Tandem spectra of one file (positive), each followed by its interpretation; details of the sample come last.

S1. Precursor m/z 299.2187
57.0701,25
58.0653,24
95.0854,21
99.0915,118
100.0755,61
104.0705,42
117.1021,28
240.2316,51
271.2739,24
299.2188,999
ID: Composition C15H32NaO4+; not identified further. Another ion of the same compound would help confirm this. Eluted at 6.1 min.

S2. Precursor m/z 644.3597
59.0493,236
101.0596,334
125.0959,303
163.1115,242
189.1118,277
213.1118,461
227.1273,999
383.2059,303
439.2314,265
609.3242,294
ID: Neutral losses: H2O + NH3 to 609.3242. Low-mass fragments fit 163.1115 C11H15O+, 125.0959 C8H13O+, 101.0596 C5H9O2+, 59.0493 C3H7O+. No confident formula. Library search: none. Eluted at 6.0 min.

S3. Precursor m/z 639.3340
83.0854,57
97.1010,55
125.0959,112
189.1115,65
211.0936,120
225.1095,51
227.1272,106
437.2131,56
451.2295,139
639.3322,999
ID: Ion formula probably C31H52NaO12+. Eluted at 6.0 min.
Peaks:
  83.0854: C6H11+
  97.1010: C7H13+
  125.0959: C8H13O+
  189.1115: C9H17O4+
  211.0936: C9H16NaO4+
  225.1095: C10H18NaO4+
  227.1272: C12H19O4+
  437.2131: C21H34NaO8+
  451.2295: C22H36NaO8+
  639.3322: C31H52NaO12+ (precursor)

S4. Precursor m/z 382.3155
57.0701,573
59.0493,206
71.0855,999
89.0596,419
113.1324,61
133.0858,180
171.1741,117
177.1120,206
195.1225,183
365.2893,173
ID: [M+NH4]+ of C19H40O6; a weak lead is 3,6,9,12,15-Pentaoxatetracosan-1-ol, CCCCCCCCCOCCOCCOCCOCCOCCO or something close to it. Class: Organooxygen compounds. Confidence 0.51. Eluted at 6.1 min.
Peaks:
  57.0701: C4H9+
  59.0493: C3H7O+
  71.0855: C5H11+
  89.0596: C4H9O2+
  113.1324: C8H17+
  133.0858: C6H13O3+
  171.1741: C11H23O+
  177.1120: C8H17O4+
  195.1225: C8H19O5+
  365.2893: C19H41O6+ loss of NH3

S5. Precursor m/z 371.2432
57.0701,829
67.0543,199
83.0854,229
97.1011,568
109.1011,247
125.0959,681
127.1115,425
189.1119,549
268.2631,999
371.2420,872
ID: Ion formula probably C20H35O6+. Confidence 0.88. Eluted at 6.0 min.
Peaks:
  57.0701: C4H9+
  67.0543: C5H7+
  83.0854: C6H11+
  97.1011: C7H13+
  109.1011: C8H13+
  125.0959: C8H13O+
  127.1115: C8H15O+
  189.1119: C9H17O4+
  371.2420: C20H35O6+ (precursor)

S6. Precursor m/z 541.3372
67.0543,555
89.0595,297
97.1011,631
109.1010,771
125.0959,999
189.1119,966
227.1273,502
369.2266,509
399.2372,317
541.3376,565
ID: Ion formula probably C29H49O9+. A better scan would help confirm this. Confidence 0.72. Eluted at 6.1 min.
Peaks:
  67.0543: C5H7+
  89.0595: C4H9O2+
  97.1011: C7H13+
  109.1010: C8H13+
  125.0959: C8H13O+
  189.1119: C9H17O4+
  227.1273: C12H19O4+
  369.2266: C20H33O6+
  399.2372: C21H35O7+
  541.3376: C29H49O9+ (precursor)

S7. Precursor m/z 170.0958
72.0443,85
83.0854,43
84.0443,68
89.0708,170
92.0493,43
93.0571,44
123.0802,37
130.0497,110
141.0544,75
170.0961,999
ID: Composition C12H12N+; not identified further. Eluted at 6.0 min.

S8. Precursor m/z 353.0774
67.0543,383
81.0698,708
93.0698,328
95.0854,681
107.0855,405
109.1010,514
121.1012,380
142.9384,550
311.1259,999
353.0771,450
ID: Ion formula probably C18H18KO5+. A better scan would help confirm this. Confidence 0.72. Eluted at 6.0 min.
Peaks:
  67.0543: C5H7+
  81.0698: C6H9+
  93.0698: C7H9+
  95.0854: C7H11+
  107.0855: C8H11+
  109.1010: C8H13+
  121.1012: C9H13+
  142.9384: C2KO5+
  353.0771: C18H18KO5+ (precursor)

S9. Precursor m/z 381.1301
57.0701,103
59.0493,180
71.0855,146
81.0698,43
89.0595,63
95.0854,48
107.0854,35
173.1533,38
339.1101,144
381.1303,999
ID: Tentatively Triethylene glycol dibenzoate, O=C(OCCOCCOCCOC(=O)c1ccccc1)c1ccccc1 (C20H22O6, [M+Na]+). Class: Benzene and substituted derivatives. Another ion of the same compound would help confirm this. Confidence 0.54. Eluted at 6.0 min.
Peaks:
  57.0701: C4H9+
  59.0493: C3H7O+
  71.0855: C5H11+
  81.0698: C6H9+
  89.0595: C4H9O2+
  95.0854: C7H11+
  107.0854: C8H11+
  381.1303: C20H22NaO6+ (precursor)

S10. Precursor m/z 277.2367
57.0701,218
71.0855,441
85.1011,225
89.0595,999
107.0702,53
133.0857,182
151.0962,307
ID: Tentatively 2-[2-(2-nonoxyethoxy)ethoxy]ethanol, CCCCCCCCCOCCOCCOCCO (C15H32O4, [M+H]+). Class: Organooxygen compounds. Confidence 0.64. Eluted at 6.1 min.
Peaks:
  57.0701: C4H9+
  71.0855: C5H11+
  85.1011: C6H13+
  107.0702: C4H11O3+
  151.0962: C6H15O4+
Structure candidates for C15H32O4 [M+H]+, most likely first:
  2-[2-(2-nonoxyethoxy)ethoxy]ethanol, CCCCCCCCCOCCOCCOCCO 64%
  other 36%

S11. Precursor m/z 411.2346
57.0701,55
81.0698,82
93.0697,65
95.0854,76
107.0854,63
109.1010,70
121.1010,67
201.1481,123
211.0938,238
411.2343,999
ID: Ion formula probably C20H36NaO7+. Eluted at 6.0 min.
Peaks:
  57.0701: C4H9+
  81.0698: C6H9+
  93.0697: C7H9+
  95.0854: C7H11+
  107.0854: C8H11+
  109.1010: C8H13+
  121.1010: C9H13+
  201.1481: C11H21O3+
  211.0938: C9H16NaO4+
  411.2343: C20H36NaO7+ (precursor)

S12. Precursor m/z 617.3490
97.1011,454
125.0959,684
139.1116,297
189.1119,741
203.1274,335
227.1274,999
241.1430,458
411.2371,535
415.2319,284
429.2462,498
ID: Ion formula probably C31H53O12+. Eluted at 6.0 min.
Peaks:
  97.1011: C7H13+
  125.0959: C8H13O+
  139.1116: C9H15O+
  189.1119: C9H17O4+
  203.1274: C10H19O4+
  227.1274: C12H19O4+
  241.1430: C13H21O4+
  411.2371: C22H35O7+
  415.2319: C21H35O8+

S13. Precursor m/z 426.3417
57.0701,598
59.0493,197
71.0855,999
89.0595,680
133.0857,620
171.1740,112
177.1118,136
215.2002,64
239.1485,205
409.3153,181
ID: [M+NH4]+ of C21H44O7; a weak lead is CCCCCCCCCOCCOCCOCCOCCOCCOCCO or something close to it. Class: Organooxygen compounds. Confidence 0.51. Eluted at 6.1 min.
Peaks:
  57.0701: C4H9+
  59.0493: C3H7O+
  71.0855: C5H11+
  89.0595: C4H9O2+
  133.0857: C6H13O3+
  171.1740: C11H23O+
  177.1118: C8H17O4+
  215.2002: C13H27O2+
  239.1485: C10H23O6+
  409.3153: C21H45O7+ loss of NH3
Structure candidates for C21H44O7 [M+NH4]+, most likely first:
  CCCCCCCCCOCCOCCOCCOCCOCCOCCO 37%
  CC(C)CCCCCCOCCOCCOCCOCCOCCOCCO (in silico) 4%
  other 59%

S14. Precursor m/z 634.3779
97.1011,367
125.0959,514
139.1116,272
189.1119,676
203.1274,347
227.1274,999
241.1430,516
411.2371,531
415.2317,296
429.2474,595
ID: Ion formula probably C31H56NO12+. Eluted at 6.0 min.
Peaks:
  97.1011: C7H13+
  125.0959: C8H13O+
  139.1116: C9H15O+
  189.1119: C9H17O4+
  203.1274: C10H19O4+
  227.1274: C12H19O4+
  241.1430: C13H21O4+
  411.2371: C22H35O7+
  415.2317: C21H35O8+
  429.2474: C22H37O8+

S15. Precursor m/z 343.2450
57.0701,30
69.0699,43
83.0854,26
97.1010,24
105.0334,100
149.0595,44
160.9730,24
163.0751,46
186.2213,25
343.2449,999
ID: Likely formula C17H36O5 ([M+Na]+, ion C17H36NaO5+). Class: Organooxygen compounds. Another ion of the same compound would help confirm this. Confidence 0.91. Eluted at 6.0 min.
Peaks:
  57.0701: C4H9+
  69.0699: C5H9+
  83.0854: C6H11+
  97.1010: C7H13+
  343.2449: C17H36NaO5+ (precursor)

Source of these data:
Mass spectrometer: Q Exactive
Run type: pooled QC
Method: C18 positive ESI Q Exactive Plus
Project: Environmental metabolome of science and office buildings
Tags: built environment
Repository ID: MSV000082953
